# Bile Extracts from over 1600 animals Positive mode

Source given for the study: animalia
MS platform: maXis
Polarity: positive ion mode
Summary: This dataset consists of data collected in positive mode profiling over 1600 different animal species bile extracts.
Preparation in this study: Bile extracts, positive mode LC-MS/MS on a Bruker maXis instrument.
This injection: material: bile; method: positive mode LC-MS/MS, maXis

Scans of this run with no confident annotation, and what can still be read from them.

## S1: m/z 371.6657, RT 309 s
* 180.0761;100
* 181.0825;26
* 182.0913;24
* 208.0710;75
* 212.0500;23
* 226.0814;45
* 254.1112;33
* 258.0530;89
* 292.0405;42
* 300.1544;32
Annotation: No confident formula. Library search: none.

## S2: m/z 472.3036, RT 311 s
* 161.1318;7 C12H17+
* 187.1479;9 C14H19+
* 205.1610;8
* 272.1614;11 C15H23NNaO2+
* 397.2681;8 C24H38NaO3+
* 452.3174;8
* 453.2985;7
* 454.2921;21 C26H41NNaO4+
* 455.2957;10
* 472.3024;100 C26H43NNaO5+ (precursor)
Annotation: Likely glycodeoxycholic acid, CC(CCC(=O)NCC(=O)O)C1CCC2C3CCC4CC(O)CCC4(C)C3CC(O)C12C or a close isomer (C26H43NO5, [M+Na]+). Class: Steroids and steroid derivatives. This scan alone may not settle the call.
Ranked candidates for C26H43NO5 [M+Na]+: 39% glycodeoxycholic acid, CC(CCC(=O)NCC(=O)O)C1CCC2C3CCC4CC(O)CCC4(C)C3CC(O)C12C; 5% Glycoursodeoxycholic acid, CC(CCC(=O)NCC(=O)O)C1CCC2C3C(O)CC4CC(O)CCC4(C)C3CCC12C; 56% other

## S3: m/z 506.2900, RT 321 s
* 95.0880;10
* 133.1016;10
* 148.0034;100 C2H7NNaO3S+
* 161.1344;7 C9H21S+
* 173.1358;11 C10H21S+
* 184.0683;7
* 188.1072;12 C12H14NO+
* 189.1647;18
* 488.2809;52 C26H43NNaO4S+
* 489.2888;19 C26H44NNaO4S+•
Annotation: [M+Na]+ of C26H45NO5S; a weak lead is Taurolithocholic acid, CC(CCC(=O)NCCS(=O)(=O)O)C1CCC2C3CCC4CC(O)CCC4(C)C3CCC12C or something close to it. Class: Steroids and steroid derivatives.

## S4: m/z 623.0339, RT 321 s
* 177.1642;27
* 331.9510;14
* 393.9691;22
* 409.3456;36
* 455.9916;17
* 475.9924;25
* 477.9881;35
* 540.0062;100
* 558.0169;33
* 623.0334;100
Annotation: No confident formula. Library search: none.

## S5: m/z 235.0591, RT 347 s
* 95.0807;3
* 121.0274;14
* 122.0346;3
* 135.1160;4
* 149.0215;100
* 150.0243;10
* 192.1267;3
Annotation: Ranked ion formulas (unconfirmed): C10H13F2O2S+, score 0.22. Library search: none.

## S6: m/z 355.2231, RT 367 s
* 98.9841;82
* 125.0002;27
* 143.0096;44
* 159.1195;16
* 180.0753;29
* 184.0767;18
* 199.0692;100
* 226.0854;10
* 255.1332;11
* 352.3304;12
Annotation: The ion is C16H36O6P+. This scan alone may not settle the call.

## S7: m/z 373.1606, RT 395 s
* 121.1034;8
* 149.0225;25 C8H5O3+
* 163.0417;10
* 181.0802;13
* 184.0748;8
* 245.0742;12
* 303.0830;48 C14H16NaO6+
* 304.0863;12
* 317.0986;26 C15H18NaO6+
* 373.1592;100
Annotation: Best ion formula, uncertain: C19H26NaO6+.
Ranked candidates for C19H26O6 [M+Na]+: 11% CCCCOC(=O)c1ccccc1C(=O)OC(C)C(=O)OCCCC; 4% CCCCCOC(=O)COC(=O)c1ccccc1C(=O)OCCCC (in silico); 85% other

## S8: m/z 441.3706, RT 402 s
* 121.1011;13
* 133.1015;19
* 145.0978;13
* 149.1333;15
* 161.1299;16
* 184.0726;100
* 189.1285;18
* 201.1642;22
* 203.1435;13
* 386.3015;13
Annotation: Small ions: 133.1015 C10H13+, 121.1011 C9H13+. No confident formula. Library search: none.

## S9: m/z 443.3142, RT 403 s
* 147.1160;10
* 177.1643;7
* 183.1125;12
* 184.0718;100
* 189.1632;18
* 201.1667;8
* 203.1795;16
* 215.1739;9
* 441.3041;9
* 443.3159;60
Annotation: Small ions: 147.1160 C11H15+. No confident formula. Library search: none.

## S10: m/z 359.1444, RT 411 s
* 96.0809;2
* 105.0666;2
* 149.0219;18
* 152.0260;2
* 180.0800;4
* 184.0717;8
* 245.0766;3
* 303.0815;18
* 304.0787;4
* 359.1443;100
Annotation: Losses from the precursor: C4H8 to 303.0815. Small ions: 96.0809 C6H10N+. No confident formula. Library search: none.

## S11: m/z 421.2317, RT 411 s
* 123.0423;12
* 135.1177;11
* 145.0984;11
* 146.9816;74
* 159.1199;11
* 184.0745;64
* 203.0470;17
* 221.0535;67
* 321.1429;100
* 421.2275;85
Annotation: No confident formula. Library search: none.

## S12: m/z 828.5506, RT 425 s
* 146.9810;30 C2H5NaO4P+
* 184.0725;100
* 623.4997;9
* 645.4812;36
* 646.4907;19
* 647.4901;8
* 769.4769;19 C43H71NaO8P+
* 770.4808;8
* 771.4885;5 C43H73NaO8P+
* 828.5441;13 C46H80NNaO8P+ (precursor)
Annotation: Best ion formula, uncertain: C46H80NNaO8P+. Class: Glycerophospholipids.

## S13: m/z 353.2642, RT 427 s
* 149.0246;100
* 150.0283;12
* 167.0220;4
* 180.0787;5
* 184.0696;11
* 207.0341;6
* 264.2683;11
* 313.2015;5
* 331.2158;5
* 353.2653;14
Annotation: Best ion formula, uncertain: C19H38NaO4+. Another ion of the same compound would help confirm this.

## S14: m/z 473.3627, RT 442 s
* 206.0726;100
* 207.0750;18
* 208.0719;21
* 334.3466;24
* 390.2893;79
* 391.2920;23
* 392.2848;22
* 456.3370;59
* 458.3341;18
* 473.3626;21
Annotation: Losses from the precursor: NH3 to 456.3370. No confident formula. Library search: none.

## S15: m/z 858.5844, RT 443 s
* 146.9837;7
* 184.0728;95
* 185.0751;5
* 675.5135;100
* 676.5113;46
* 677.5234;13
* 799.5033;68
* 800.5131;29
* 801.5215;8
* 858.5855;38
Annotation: Best ion formula, uncertain: C48H84NNaO8P+. What was isolated is the M+2 isotope of that ion.

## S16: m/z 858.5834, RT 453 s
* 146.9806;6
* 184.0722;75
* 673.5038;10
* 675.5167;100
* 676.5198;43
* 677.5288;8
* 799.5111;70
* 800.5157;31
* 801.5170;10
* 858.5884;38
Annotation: Best ion formula, uncertain: C48H84NNaO8P+. What was isolated is the M+2 isotope of that ion.

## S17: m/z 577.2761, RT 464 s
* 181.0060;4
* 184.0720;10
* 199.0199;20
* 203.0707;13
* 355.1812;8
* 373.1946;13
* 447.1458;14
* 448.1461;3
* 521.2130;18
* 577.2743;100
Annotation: Losses from the precursor: C4H8 to 521.2130. No confident formula. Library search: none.

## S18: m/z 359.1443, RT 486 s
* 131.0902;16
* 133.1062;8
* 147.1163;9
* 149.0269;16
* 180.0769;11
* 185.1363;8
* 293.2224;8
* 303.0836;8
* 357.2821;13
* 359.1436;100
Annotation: Possibly a dimer of the ion at 180.0769. Small ions: 147.1163 C11H15+. No confident formula. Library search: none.

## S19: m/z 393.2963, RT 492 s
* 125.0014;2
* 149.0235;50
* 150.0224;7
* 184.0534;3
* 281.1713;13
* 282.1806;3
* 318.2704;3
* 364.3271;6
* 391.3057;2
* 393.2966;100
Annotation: C22H42NaO4+; most likely C22H42O4 as [M+Na]+. No structure assigned.

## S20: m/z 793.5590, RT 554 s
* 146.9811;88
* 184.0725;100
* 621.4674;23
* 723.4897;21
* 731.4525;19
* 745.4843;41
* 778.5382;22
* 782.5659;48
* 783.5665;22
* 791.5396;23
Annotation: Best ion formula, uncertain: C45H79NO8P+. What was isolated is the M+1 isotope of that ion.

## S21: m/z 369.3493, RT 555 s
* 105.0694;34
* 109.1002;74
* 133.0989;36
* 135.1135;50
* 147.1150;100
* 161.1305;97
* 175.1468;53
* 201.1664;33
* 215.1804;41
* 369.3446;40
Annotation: The ion is C27H45+. This scan alone may not settle the call. Much of the strong signal is not assigned to this ion.

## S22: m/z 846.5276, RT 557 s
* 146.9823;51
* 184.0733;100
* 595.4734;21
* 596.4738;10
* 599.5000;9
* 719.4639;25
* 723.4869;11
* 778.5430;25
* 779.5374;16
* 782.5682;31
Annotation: Best ion formula, uncertain: C45H78NNaO10P+. Another ion of the same compound would help confirm this.

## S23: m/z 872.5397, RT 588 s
* 146.9816;77 C2H5NaO4P+
* 599.5040;13
* 621.4844;93
* 622.4913;33
* 745.4801;75
* 746.4830;37
* 804.4370;16
* 804.5525;100
* 805.5554;57 C46H80NO8P+•
* 806.5594;18
Annotation: Best ion formula, uncertain: C47H80NNaO10P+. Another ion of the same compound would help confirm this.

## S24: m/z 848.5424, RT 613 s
* 146.9809;95 C2H5NaO4P+
* 184.0713;41 C9H12O4+•
* 575.4997;19
* 597.4850;45
* 598.4890;22
* 599.5050;24 C42H65NO+•
* 721.4776;59
* 780.5512;100
* 781.5588;39 C44H80NO8P+•
* 782.5639;37
Annotation: Best ion formula, uncertain: C45H80NNaO10P+. Another ion of the same compound would help confirm this.

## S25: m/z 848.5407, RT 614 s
* 146.9808;95 C2H5NaO4P+
* 184.0733;31
* 575.5021;23 C37H67O4+
* 597.4855;47
* 598.4871;22
* 721.4766;63
* 722.4746;20
* 780.5480;100
* 781.5544;45 C44H80NO8P+•
* 782.5569;45
Annotation: Best ion formula, uncertain: C45H80NNaO10P+. Another ion of the same compound would help confirm this.

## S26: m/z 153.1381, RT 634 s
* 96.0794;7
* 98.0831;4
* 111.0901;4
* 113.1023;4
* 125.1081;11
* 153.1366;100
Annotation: The ion is C9H17N2+. This scan alone may not settle the call.

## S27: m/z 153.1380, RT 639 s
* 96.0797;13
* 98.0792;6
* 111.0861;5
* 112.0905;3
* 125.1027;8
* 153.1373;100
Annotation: The ion is C9H17N2+. This scan alone may not settle the call.

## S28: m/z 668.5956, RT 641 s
* 311.2942;12 C20H39O2+
* 312.2656;1 C22H34N+
* 312.3043;4
* 666.6352;2
* 668.5946;100 C44H78NO3+ (precursor)
Annotation: Best ion formula, uncertain: C44H78NO3+. This scan alone may not settle the call.

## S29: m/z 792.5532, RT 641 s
* 146.9804;48
* 184.0716;100 C5H15NO4P+
* 185.0715;14
* 597.4755;19
* 621.4851;23
* 721.4763;29 C41H70O8P+
* 745.4725;22
* 780.5482;60
* 781.5556;15
* 792.5557;28 C45H79NO8P+ (precursor)
Annotation: Best ion formula, uncertain: C45H79NO8P+.

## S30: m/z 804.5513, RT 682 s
* 146.9816;100 C2H5NaO4P+
* 184.0733;46
* 599.5009;20
* 621.4853;93
* 622.4861;36
* 623.4990;20
* 745.4802;45
* 746.4756;18
* 747.4856;14
* 804.5522;45 C44H80NNaO8P+ (precursor)
Annotation: A weak lead: PC 36:4, C44H80NO8P, [M+Na]+.

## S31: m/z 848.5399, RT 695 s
* 146.9818;99 C2H5NaO4P+
* 575.4984;27
* 597.4852;58
* 598.4886;26
* 721.4780;62
* 722.4821;22
* 723.4855;11
* 780.5499;100
* 781.5560;48
* 782.5620;16
Annotation: Best ion formula, uncertain: C45H80NNaO10P+. Another ion of the same compound would help confirm this.

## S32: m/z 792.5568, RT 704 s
* 146.9817;68
* 184.0718;100 C5H15NO4P+
* 185.0768;22
* 597.4901;30 C42H63NO+•
* 621.4810;26 C34H70O7P+
* 721.4818;53
* 745.4741;22
* 780.5511;97
* 781.5559;27
* 792.5632;21
Annotation: Best ion formula, uncertain: C45H79NO8P+.
